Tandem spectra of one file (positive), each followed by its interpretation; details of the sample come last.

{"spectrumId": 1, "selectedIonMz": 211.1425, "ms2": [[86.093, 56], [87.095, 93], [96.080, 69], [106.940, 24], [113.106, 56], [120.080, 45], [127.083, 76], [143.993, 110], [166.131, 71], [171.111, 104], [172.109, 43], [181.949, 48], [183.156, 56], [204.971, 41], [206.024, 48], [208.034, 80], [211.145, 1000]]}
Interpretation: Ion formula C11H19N2O2+; adduct and structure open. A better scan would help confirm this. tR 65 s.

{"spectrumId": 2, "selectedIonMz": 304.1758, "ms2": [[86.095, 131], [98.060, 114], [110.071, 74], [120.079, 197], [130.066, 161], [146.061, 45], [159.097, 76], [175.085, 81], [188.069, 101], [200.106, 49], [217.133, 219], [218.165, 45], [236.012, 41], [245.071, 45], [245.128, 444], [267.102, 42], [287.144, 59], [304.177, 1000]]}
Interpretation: Likely N=C(N)NCCCC1NC(=O)C(Cc2ccccc2)NC1=O or a close isomer (C15H21N5O2, [M+H]+). Estimated probability 0.71. tR 69 s.
Fragment ions: 304.177 precursor; 245.128 C14H17N2O2+ (loss of CH5N3); 218.165 C13H20N3+ (loss of C2H2N2O2); 217.133 C13H17N2O+ (loss of C2H5N3O); 200.106 C13H14NO+; 188.069 C11H10NO2+; 130.066 C9H8N+; 110.071 C5H8N3+; 98.060 C5H8NO+
Ranked candidates for C15H21N5O2 [M+H]+: N=C(N)NCCCC1NC(=O)C(Cc2ccccc2)NC1=O, p=0.71; something else, p=0.29

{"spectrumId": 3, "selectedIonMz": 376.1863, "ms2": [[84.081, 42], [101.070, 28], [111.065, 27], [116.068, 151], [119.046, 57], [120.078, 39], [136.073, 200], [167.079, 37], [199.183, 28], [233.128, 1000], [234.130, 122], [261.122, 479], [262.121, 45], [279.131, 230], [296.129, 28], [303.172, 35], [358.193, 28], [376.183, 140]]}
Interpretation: Likely Pro-Tyr-Pro, O=C(NC(Cc1ccc(O)cc1)C(=O)N1CCCC1C(=O)O)C1CCCN1 or a close isomer (C19H25N3O5, [M+H]+). Estimated probability 0.72. tR 70 s.
Fragment ions: 376.183 precursor; 279.131 C14H19N2O4+ (loss of C5H7NO); 262.121 C18H16NO+; 261.122 C14H17N2O3+; 233.128 C13H17N2O2+; 84.081 C5H10N+
Ranked candidates for C19H25N3O5 [M+H]+: Pro-Tyr-Pro, O=C(NC(Cc1ccc(O)cc1)C(=O)N1CCCC1C(=O)O)C1CCCN1, p=0.72; something else, p=0.28

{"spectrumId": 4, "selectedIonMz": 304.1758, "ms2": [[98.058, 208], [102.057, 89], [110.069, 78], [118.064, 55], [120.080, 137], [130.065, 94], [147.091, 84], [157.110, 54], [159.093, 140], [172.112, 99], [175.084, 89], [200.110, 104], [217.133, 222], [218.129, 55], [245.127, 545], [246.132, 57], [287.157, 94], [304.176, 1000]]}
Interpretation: Likely N=C(N)NCCCC1NC(=O)C(Cc2ccccc2)NC1=O or a close isomer (C15H21N5O2, [M+H]+). Estimated probability 0.71. tR 70 s.
Fragment ions: 304.176 precursor; 245.127 C14H17N2O2+ (loss of CH5N3); 218.129 C12H16N3O+ (loss of C3H6N2O); 217.133 C13H17N2O+ (loss of C2H5N3O); 175.084 C8H9N5+•; 172.112 C12H14N+; 147.091 C9H11N2+; 130.065 C9H8N+; 120.080 C8H10N+; 118.064 C8H8N+
Ranked candidates for C15H21N5O2 [M+H]+: N=C(N)NCCCC1NC(=O)C(Cc2ccccc2)NC1=O, p=0.71; something else, p=0.29

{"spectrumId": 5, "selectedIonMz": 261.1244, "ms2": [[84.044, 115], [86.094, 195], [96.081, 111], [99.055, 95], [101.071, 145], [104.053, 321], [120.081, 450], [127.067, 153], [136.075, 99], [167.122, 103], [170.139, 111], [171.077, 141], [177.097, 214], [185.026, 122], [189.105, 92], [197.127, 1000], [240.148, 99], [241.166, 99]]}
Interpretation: C14H17N2O3+; most likely C14H16N2O3 as [M+H]+. No structure assigned. tR 77 s.

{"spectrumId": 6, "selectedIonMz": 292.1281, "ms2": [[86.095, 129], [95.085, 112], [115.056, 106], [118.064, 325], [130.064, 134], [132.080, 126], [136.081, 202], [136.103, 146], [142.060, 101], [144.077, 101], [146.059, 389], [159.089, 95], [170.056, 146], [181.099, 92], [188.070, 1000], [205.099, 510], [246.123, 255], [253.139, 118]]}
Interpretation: Ion formula probably C14H18N3O4+. Estimated probability 0.63. tR 79 s.
Fragment ions: 246.123 C13H16N3O2+ (loss of CH2O2); 188.070 C11H10NO2+; 170.056 C6H8N3O3+; 146.059 C9H8NO+; 144.077 C5H10N3O2+; 142.060 C5H8N3O2+; 132.080 C9H10N+; 130.064 C9H8N+; 95.085 C7H11+; 86.095 C5H12N+
Ranked candidates for C14H17N3O4 [M+H]+: NC(CO)C(=O)NC(Cc1c[nH]c2ccccc12)C(=O)O, p=0.21; NC(COC(=O)C(N)Cc1c[nH]c2ccccc12)C(=O)O, p=0.11; something else, p=0.68

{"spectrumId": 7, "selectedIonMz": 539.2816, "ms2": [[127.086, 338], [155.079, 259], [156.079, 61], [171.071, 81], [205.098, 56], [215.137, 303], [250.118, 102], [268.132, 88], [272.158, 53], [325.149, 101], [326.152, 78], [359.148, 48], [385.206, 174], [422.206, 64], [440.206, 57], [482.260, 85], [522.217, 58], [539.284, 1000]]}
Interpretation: C24H39N6O8+; most likely C24H38N6O8 as [M+H]+. No structure assigned. A better scan would help confirm this. Estimated probability 0.92. tR 79 s.
Fragment ions: 539.284 precursor; 482.260 C22H36N5O7+ (loss of C2H3NO); 440.206 C23H28N4O5+•; 385.206 C17H29N4O6+; 359.148 C20H23O6+; 325.149 C14H21N4O5+; 268.132 C17H18NO2+; 250.118 C12H16N3O3+; 205.098 C11H13N2O2+; 156.079 C11H10N+; 155.079 C5H9N5O+•; 127.086 C6H11N2O+
Ranked candidates for C24H38N6O8 [M+H]+: CC(C)C(NC(=O)C1CCCN1C(=O)CNC(=O)C1CC(O)CN1C(=O)C1CCCN1C(=O)CN)C(=O)O (in silico), p=0.18; something else, p=0.82

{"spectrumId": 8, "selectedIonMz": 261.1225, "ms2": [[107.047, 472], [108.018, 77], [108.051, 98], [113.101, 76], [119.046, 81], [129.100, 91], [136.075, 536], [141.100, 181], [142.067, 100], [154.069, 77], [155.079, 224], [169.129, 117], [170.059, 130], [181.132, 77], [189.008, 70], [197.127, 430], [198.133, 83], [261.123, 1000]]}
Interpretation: Ion formula C14H17N2O3+; adduct and structure open. A better scan would help confirm this. tR 82 s.

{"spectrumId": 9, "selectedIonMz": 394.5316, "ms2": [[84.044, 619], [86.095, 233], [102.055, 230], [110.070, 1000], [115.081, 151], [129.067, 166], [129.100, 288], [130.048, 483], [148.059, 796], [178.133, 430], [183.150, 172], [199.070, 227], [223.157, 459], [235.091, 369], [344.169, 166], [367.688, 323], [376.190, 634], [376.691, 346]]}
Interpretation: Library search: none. No confident formula. Small ions: 102.055 C4H8NO2+, 84.044 C4H6NO+. Commonly read as 84.044 (glutamate or glutamine fragment), though other structures fit. tR 82 s.

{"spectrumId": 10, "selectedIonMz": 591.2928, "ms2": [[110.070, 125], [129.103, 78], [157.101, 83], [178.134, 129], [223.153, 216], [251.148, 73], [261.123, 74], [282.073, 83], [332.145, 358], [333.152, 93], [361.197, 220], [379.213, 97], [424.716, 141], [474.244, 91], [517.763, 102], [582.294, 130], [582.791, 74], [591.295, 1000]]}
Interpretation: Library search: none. No confident formula. Small ions: 157.101 C12H13+, 129.103 C6H13N2O+. tR 83 s.

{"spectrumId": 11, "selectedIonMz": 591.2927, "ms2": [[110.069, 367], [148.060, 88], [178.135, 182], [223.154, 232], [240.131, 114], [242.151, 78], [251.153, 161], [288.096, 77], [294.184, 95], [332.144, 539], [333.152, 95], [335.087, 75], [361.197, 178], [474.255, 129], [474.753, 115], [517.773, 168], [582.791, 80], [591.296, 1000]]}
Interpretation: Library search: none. No confident formula. tR 83 s.

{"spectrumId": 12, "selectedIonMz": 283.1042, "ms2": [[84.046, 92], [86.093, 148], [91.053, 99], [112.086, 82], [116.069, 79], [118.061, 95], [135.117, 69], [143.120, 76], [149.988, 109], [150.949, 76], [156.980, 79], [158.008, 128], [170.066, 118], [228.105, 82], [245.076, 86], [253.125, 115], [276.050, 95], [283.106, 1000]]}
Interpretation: Ion formula C14H16N2NaO3+; adduct and structure open. This ion alone may not settle the call. tR 84 s.

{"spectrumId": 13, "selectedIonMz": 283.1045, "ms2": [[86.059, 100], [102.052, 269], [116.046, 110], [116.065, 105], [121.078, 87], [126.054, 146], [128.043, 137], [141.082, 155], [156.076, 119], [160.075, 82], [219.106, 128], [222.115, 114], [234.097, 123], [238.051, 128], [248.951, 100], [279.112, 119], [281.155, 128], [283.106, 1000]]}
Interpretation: Ion formula C14H16N2NaO3+; adduct and structure open. This ion alone may not settle the call. tR 85 s.

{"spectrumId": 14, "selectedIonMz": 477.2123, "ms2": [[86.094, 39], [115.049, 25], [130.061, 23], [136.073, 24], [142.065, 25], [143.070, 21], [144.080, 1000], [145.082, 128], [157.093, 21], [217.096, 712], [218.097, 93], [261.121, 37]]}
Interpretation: Ion formula probably C26H29N4O5+. Estimated probability 0.67. tR 85 s.
Fragment ions: 217.096 C12H13N2O2+; 144.080 C10H10N+

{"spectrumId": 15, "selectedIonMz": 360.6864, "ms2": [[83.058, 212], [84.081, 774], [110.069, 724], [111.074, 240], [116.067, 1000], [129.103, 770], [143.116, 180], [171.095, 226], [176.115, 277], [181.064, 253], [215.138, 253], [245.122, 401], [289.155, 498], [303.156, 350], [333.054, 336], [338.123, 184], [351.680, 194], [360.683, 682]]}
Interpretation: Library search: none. No confident formula. Small ions: 129.103 C6H13N2O+, 84.081 C5H10N+. Commonly read as 84.081 (lysine or pipecolate immonium), though other structures fit. tR 87 s.

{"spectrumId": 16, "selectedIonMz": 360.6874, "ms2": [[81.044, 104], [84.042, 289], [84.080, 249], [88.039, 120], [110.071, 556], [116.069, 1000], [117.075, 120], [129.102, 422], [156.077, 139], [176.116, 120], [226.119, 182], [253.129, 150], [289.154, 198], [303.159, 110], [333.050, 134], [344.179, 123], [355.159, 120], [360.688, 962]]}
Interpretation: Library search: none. No confident formula. Small ions: 88.039 C3H6NO2+, 84.080 C5H10N+, 81.044 C4H5N2+. Commonly read as 84.080 (lysine or pipecolate immonium), though other structures fit. tR 88 s.

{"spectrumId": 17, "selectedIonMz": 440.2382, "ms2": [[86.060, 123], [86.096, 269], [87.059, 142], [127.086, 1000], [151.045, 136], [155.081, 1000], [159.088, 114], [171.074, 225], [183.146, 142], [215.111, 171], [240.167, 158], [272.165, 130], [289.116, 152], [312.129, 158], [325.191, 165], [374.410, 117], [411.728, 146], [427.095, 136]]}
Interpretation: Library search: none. No confident formula. Small ions: 86.096 C5H12N+, 86.060 C4H8NO+. Commonly read as 86.096 (leucine or isoleucine immonium), though other structures fit. tR 88 s.

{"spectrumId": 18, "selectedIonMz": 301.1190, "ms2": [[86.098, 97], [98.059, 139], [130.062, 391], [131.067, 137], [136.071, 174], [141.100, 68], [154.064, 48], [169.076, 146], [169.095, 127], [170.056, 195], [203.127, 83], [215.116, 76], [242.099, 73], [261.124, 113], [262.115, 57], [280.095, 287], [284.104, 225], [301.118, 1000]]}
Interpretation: Ion formula probably C16H17N2O4+. tR 90 s.

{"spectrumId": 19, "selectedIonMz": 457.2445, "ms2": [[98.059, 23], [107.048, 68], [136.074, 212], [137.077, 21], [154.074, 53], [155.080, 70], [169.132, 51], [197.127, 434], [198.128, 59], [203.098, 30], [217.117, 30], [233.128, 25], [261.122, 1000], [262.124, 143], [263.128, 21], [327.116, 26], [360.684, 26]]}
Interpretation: Tentatively Mabetailiamide, CC(C)C1NC(=O)C2CCCN2C(=O)C(Cc2ccc(O)cc2)NC(=O)C2CCCN2C1=O or a related isomer (C24H32N4O5, [M+H]+). Estimated probability 0.59. tR 93 s.
Fragment ions: 261.122 C14H17N2O3+; 197.127 C10H17N2O2+; 155.080 C7H11N2O2+; 107.048 C7H7O+
Ranked candidates for C24H32N4O5 [M+H]+: Mabetailiamide, CC(C)C1NC(=O)C2CCCN2C(=O)C(Cc2ccc(O)cc2)NC(=O)C2CCCN2C1=O, p=0.59; something else, p=0.41

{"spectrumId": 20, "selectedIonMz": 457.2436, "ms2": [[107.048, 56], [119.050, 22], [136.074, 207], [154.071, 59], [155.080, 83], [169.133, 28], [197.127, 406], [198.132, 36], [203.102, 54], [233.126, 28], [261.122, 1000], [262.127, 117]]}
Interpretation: Tentatively Mabetailiamide, CC(C)C1NC(=O)C2CCCN2C(=O)C(Cc2ccc(O)cc2)NC(=O)C2CCCN2C1=O or a related isomer (C24H32N4O5, [M+H]+). Likely class: Carboxylic acids and derivatives. Estimated probability 0.60. tR 94 s.
Fragment ions: 261.122 C14H17N2O3+; 203.102 C8H15N2O4+; 197.127 C10H17N2O2+; 155.080 C7H11N2O2+; 154.071 C4H12NO5+; 136.074 C8H10NO+
Ranked candidates for C24H32N4O5 [M+H]+: Mabetailiamide, CC(C)C1NC(=O)C2CCCN2C(=O)C(Cc2ccc(O)cc2)NC(=O)C2CCCN2C1=O, p=0.60; something else, p=0.40

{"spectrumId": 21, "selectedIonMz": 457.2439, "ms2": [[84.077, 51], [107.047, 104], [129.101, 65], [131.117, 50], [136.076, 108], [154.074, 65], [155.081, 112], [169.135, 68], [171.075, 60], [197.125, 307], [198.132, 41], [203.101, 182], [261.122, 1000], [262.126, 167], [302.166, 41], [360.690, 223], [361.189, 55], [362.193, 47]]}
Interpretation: Tentatively Mabetailiamide, CC(C)C1NC(=O)C2CCCN2C(=O)C(Cc2ccc(O)cc2)NC(=O)C2CCCN2C1=O or a related isomer (C24H32N4O5, [M+H]+). Estimated probability 0.54. tR 96 s.
Fragment ions: 362.193 C20H28NO5+ (loss of C4H5N3); 261.122 C14H17N2O3+; 203.101 C8H15N2O4+; 171.075 C7H11N2O3+; 155.081 C7H11N2O2+; 136.076 C8H10NO+; 131.117 C6H15N2O+; 107.047 C5H5N3+•
Ranked candidates for C24H32N4O5 [M+H]+: Mabetailiamide, CC(C)C1NC(=O)C2CCCN2C(=O)C(Cc2ccc(O)cc2)NC(=O)C2CCCN2C1=O, p=0.54; something else, p=0.46

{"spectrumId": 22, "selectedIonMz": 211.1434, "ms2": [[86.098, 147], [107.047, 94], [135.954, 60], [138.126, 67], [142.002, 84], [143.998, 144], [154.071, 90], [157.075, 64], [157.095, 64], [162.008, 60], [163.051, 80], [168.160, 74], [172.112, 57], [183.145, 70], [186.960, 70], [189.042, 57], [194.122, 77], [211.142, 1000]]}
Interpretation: C11H19N2O2+; most likely C11H18N2O2 as [M+H]+. No structure assigned. tR 97 s.

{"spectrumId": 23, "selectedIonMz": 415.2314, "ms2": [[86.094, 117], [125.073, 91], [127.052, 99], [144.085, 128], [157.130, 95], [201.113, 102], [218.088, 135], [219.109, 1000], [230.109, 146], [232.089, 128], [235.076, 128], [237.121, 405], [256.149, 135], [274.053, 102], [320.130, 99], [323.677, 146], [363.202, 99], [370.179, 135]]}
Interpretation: Ion formula probably C20H32N4NaO4+. This ion alone may not settle the call. Estimated probability 0.83. tR 97 s.
Fragment ions: 237.121 C10H18N2NaO3+; 230.109 C7H17N3NaO4+

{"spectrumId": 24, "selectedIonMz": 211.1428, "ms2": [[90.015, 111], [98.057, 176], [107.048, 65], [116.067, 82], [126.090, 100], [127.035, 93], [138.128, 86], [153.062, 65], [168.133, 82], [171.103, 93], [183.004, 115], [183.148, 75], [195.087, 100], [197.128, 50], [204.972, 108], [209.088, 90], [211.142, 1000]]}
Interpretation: Ion formula C11H19N2O2+; adduct and structure open. A better scan would help confirm this. tR 98 s.

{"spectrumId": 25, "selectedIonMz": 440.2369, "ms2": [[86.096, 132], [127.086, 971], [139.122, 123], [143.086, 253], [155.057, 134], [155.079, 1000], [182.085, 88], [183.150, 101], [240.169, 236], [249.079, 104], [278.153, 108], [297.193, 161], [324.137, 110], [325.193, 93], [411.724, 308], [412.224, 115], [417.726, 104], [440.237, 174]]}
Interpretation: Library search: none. No confident formula. Small ions: 143.086 C11H11+, 86.096 C5H12N+. tR 98 s.

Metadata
Organism listed for the study: Homo sapiens
Instrument: maXis
Preparation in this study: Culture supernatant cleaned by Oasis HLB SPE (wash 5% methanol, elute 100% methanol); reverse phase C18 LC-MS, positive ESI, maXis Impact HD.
Extract: SPE, 100% methanol elution
Strain: Bacteroides fragilis CL03T12C07
Medium: brain heart infusion broth
Material: culture supernatant
Setting: anaerobic
Method: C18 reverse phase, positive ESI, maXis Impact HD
Dataset: HMP cultures full set
Tags: bacteria, cultures, gut
MassIVE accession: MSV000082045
